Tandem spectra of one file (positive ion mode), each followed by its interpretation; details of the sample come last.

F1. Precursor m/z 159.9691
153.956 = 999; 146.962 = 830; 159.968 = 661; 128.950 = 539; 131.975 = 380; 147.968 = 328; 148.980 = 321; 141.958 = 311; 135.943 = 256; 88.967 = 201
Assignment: Reads as inorganic or metal-containing ion. Estimated probability 0.80. Retention time: 896 s.

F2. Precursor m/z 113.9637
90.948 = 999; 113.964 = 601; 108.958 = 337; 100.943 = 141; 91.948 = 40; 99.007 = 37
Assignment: Reads as inorganic or metal-containing ion. Estimated probability 0.80. Retention time: 895 s.

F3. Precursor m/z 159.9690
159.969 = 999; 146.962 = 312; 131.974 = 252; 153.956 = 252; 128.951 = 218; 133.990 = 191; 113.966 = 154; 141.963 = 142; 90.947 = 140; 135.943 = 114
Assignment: Reads as inorganic or metal-containing ion. A better scan would help confirm this. Estimated probability 0.78. Retention time: 893 s.

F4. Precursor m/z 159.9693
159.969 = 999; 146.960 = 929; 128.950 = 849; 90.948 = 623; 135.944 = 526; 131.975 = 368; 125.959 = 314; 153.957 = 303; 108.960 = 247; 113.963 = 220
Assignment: Reads as metal adduct ion. Estimated probability 0.77. Retention time: 894 s.

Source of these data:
MS platform: maXis 4G
Run type: blank
Title: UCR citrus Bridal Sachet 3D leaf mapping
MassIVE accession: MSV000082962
